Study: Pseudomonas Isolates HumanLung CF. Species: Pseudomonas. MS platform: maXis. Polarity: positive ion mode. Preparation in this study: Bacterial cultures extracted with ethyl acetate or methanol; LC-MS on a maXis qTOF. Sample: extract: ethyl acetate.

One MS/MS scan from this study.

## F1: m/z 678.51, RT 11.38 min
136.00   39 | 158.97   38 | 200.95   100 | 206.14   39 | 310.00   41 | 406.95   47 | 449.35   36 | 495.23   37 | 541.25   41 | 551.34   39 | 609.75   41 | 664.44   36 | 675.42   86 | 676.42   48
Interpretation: Ion formula probably C36H73NO8P+.
